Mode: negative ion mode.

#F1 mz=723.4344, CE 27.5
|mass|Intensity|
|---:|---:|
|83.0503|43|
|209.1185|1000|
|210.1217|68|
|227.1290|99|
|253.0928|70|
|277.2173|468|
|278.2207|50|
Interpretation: Formula candidates: C38H64N2O9P- (score 0.18, explains 98%).

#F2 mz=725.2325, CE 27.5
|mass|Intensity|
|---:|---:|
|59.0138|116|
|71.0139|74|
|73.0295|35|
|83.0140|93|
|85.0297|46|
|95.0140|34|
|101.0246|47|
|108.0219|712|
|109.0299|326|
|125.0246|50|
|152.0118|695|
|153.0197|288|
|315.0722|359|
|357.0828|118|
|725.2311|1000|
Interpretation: By mass alone: 125.0246 C6H5O3-, 109.0299 C6H5O2-, 101.0246 C4H5O3-, 85.0297 C4H5O2-, 83.0140 C4H3O2-, 71.0139 C3H3O2-, 59.0138 C2H3O2-.

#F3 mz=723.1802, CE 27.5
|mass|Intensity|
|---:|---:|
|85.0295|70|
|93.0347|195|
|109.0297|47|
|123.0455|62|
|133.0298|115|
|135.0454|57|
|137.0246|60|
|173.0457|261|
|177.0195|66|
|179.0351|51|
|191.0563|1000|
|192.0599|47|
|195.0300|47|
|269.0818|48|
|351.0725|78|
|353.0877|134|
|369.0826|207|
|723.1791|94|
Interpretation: Ion formula probably C32H35O19-. Confidence 0.51.
Peak formulas, by exact mass: m/z 85.0295 C4H5O2- | m/z 93.0347 C6H5O- | m/z 109.0297 C6H5O2- | m/z 123.0455 C7H7O2- | m/z 133.0298 C8H5O2- | m/z 135.0454 C8H7O2- | m/z 137.0246 C7H5O3- | m/z 173.0457 C7H9O5- | m/z 177.0195 C9H5O4- | m/z 179.0351 C9H7O4- | m/z 191.0563 C7H11O6- | m/z 195.0300 C9H7O5- | m/z 269.0818 C16H13O4- | m/z 351.0725 C16H15O9- | m/z 353.0877 C16H17O9- | m/z 369.0826 C16H17O10- | m/z 723.1791 C32H35O19- (precursor)

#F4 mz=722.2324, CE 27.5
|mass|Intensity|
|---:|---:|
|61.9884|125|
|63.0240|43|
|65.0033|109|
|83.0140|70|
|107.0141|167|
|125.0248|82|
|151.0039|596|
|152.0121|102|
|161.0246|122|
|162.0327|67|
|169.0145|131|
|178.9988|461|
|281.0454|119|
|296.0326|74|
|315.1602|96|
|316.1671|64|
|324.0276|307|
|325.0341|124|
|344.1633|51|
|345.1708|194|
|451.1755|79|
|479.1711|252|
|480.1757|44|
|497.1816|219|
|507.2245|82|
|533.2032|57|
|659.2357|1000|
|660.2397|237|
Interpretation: By mass alone: 125.0248 C6H5O3-, 83.0140 C4H3O2-.

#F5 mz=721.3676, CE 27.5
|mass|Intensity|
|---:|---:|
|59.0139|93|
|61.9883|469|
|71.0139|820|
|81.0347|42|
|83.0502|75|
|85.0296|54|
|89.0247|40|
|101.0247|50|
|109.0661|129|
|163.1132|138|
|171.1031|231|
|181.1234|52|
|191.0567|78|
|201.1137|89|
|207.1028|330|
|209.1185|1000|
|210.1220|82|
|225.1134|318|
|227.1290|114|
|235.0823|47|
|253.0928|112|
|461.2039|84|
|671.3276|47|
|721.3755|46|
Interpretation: By mass alone: 171.1031 C9H15O3-, 163.1132 C11H15O-, 109.0661 C7H9O-, 85.0296 C4H5O2-, 83.0502 C5H7O-, 71.0139 C3H3O2-, 59.0139 C2H3O2-.

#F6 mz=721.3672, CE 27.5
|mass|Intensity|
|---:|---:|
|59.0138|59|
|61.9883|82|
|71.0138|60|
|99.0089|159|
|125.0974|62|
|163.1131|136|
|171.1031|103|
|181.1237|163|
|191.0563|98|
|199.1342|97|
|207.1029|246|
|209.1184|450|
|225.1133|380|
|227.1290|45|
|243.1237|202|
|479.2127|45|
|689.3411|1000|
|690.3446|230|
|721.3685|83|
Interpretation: Ion C34H57O16-, likely [M-H]- of C34H58O16; structure open. Confidence 0.80.
Peak formulas, by exact mass: m/z 59.0138 C2H3O2- | m/z 71.0138 C3H3O2- | m/z 99.0089 C4H3O3- | m/z 125.0974 C8H13O- | m/z 163.1131 C11H15O- | m/z 171.1031 C9H15O3- | m/z 181.1237 C11H17O2- | m/z 191.0563 C7H11O6- | m/z 199.1342 C11H19O3- | m/z 207.1029 C12H15O3- | m/z 209.1184 C12H17O3- | m/z 225.1133 C12H17O4- | m/z 227.1290 C12H19O4- | m/z 243.1237 C12H19O5- | m/z 479.2127 C21H35O12- | m/z 689.3411 C33H53O15- (loss of CH4O) | m/z 721.3685 C34H57O16- (precursor)

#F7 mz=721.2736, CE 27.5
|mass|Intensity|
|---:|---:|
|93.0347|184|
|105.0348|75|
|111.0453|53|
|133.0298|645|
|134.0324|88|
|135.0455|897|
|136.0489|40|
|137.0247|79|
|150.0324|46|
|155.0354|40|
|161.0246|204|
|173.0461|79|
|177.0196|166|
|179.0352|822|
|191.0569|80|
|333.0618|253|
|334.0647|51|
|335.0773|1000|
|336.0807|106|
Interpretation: By mass alone: 111.0453 C6H7O2-, 93.0347 C6H5O-.

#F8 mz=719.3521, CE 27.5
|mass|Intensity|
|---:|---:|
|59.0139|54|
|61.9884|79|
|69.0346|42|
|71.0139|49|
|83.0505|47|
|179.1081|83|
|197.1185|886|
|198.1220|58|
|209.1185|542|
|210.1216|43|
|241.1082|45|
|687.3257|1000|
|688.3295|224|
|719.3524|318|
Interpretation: Ion formula probably C34H55O16-. Confidence 0.59.
Peak formulas, by exact mass: m/z 59.0139 C2H3O2- | m/z 69.0346 C4H5O- | m/z 71.0139 C3H3O2- | m/z 83.0505 C5H7O- | m/z 179.1081 C11H15O2- | m/z 197.1185 C11H17O3- | m/z 209.1185 C12H17O3- | m/z 241.1082 C12H17O5- | m/z 687.3257 C33H51O15- (loss of CH4O) | m/z 719.3524 C34H55O16- (precursor)

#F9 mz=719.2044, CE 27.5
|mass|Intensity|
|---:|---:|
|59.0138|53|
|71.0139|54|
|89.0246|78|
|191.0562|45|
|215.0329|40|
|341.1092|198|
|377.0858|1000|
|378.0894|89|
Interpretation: By mass alone: 89.0246 C3H5O3-, 71.0139 C3H3O2-, 59.0138 C2H3O2-.

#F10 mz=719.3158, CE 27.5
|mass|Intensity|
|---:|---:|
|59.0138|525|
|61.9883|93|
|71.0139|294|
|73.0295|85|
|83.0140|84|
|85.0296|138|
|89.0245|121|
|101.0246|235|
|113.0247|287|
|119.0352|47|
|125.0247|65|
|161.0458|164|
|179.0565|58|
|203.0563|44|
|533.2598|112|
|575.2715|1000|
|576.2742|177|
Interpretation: By mass alone: 161.0458 C6H9O5-, 125.0247 C6H5O3-, 113.0247 C5H5O3-, 101.0246 C4H5O3-, 89.0245 C3H5O3-, 85.0296 C4H5O2-, 83.0140 C4H3O2-, 73.0295 C3H5O2-, 71.0139 C3H3O2-, 59.0138 C2H3O2-.

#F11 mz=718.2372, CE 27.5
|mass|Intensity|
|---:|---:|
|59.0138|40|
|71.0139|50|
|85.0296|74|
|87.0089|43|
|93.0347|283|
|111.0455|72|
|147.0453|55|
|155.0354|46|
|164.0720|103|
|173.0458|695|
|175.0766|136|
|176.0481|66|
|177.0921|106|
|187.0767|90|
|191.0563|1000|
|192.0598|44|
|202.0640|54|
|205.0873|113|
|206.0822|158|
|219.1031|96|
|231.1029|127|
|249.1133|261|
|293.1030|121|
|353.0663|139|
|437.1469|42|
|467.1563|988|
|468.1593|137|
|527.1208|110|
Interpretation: By mass alone: 173.0458 C7H9O5-, 111.0455 C6H7O2-, 93.0347 C6H5O-, 85.0296 C4H5O2-. Formula candidates: C34H40NO16- (score 0.26, explains 100%).

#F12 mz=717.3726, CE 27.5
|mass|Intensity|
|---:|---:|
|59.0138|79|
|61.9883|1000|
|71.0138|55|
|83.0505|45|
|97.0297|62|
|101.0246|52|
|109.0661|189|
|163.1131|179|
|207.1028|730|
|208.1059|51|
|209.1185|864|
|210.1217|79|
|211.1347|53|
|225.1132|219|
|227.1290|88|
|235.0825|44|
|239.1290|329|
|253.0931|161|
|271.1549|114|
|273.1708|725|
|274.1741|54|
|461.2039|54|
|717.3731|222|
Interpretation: By mass alone: 163.1131 C11H15O-, 109.0661 C7H9O-, 101.0246 C4H5O3-, 97.0297 C5H5O2-, 71.0138 C3H3O2-, 59.0138 C2H3O2-.

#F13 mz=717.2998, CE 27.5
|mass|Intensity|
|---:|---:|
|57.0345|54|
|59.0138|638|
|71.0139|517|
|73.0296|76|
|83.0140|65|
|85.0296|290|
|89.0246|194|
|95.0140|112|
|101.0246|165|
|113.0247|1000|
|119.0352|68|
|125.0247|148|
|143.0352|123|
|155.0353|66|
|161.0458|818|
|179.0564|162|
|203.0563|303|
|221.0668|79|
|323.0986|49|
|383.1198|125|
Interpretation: By mass alone: 161.0458 C6H9O5-, 155.0353 C7H7O4-, 143.0352 C6H7O4-, 125.0247 C6H5O3-, 119.0352 C4H7O4-, 113.0247 C5H5O3-, 101.0246 C4H5O3-, 95.0140 C5H3O2-, 89.0246 C3H5O3-, 85.0296 C4H5O2-, 83.0140 C4H3O2-, 73.0296 C3H5O2-, 71.0139 C3H3O2-, 59.0138 C2H3O2-, 57.0345 C3H5O-. Formula candidates: C30H53O17S- (score 0.09, explains 100%).

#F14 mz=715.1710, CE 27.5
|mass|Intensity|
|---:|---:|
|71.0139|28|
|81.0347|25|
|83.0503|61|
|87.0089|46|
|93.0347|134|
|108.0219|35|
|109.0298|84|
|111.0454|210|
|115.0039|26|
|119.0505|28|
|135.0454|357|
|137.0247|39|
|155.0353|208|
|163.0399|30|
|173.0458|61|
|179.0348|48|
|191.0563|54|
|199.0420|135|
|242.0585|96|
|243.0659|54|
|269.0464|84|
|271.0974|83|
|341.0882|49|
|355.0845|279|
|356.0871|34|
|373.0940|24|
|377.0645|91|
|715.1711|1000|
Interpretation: By mass alone: 173.0458 C7H9O5-, 155.0353 C7H7O4-, 115.0039 C4H3O4-, 111.0454 C6H7O2-, 109.0298 C6H5O2-, 93.0347 C6H5O-, 87.0089 C3H3O3-, 83.0503 C5H7O-, 81.0347 C5H5O-, 71.0139 C3H3O2-.

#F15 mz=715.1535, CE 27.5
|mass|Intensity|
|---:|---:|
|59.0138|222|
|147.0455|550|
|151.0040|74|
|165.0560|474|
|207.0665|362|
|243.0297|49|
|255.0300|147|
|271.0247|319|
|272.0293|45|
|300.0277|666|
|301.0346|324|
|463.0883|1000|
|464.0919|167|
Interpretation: Ion C33H31O18-, likely [M-H]- of C33H32O18; structure open. Likely class: Flavonoids. Confidence 0.80.
Peak formulas, by exact mass: m/z 59.0138 C2H3O2- | m/z 147.0455 C9H7O2- | m/z 165.0560 C9H9O3- | m/z 207.0665 C11H11O4- | m/z 243.0297 C13H7O5- | m/z 300.0277 C15H8O7-• | m/z 301.0346 C15H9O7- | m/z 463.0883 C21H19O12-

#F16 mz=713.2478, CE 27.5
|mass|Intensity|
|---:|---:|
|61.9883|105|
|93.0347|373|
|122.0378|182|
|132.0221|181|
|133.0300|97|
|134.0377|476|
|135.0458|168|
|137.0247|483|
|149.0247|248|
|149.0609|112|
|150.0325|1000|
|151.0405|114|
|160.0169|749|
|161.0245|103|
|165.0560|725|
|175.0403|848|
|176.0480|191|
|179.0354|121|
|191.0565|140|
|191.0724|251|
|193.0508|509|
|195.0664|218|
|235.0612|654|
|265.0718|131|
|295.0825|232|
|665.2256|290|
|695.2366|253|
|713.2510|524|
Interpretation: By mass alone: 93.0347 C6H5O-.

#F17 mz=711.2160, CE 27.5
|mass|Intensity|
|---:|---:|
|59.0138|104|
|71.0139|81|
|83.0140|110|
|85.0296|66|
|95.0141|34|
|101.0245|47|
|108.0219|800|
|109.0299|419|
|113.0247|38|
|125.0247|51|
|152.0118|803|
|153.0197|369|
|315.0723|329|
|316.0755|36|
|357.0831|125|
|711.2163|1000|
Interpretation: By mass alone: 125.0247 C6H5O3-, 109.0299 C6H5O2-, 101.0245 C4H5O3-, 85.0296 C4H5O2-, 83.0140 C4H3O2-, 71.0139 C3H3O2-, 59.0138 C2H3O2-. Formula candidates: C32H39O18- (score 0.45, explains 100%).

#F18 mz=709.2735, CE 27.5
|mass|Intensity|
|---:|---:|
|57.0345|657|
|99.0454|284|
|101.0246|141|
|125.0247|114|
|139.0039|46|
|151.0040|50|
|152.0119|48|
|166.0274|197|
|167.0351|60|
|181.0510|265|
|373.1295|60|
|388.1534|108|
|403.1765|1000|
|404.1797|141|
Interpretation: By mass alone: 125.0247 C6H5O3-, 101.0246 C4H5O3-, 99.0454 C5H7O2-, 57.0345 C3H5O-.

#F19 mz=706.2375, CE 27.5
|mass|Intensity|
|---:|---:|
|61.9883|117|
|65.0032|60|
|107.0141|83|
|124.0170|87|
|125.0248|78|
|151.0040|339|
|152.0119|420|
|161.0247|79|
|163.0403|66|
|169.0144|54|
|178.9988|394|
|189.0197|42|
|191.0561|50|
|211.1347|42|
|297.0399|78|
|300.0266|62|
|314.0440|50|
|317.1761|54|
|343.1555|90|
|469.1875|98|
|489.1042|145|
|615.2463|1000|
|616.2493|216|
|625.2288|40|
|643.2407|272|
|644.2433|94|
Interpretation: Formula candidates: C35H40F3NO9P- (score 0.81, explains 100%). If C35H40F3NO9P-: main product ions: 191.0561 C7H11O6-, 169.0144 C7H5O5-, 163.0403 C9H7O3-, 161.0247 C9H5O3-, 152.0119 C3H7NO4P-, 124.0170 C2H7NO3P-, 65.0032 C4HO-.

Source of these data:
Species named by the depositors: Houttuynia cordata
MS platform: Q Exactive
Data set: Reference metabolome of Houttuynia cordata, several tissues, redundant spectra removed
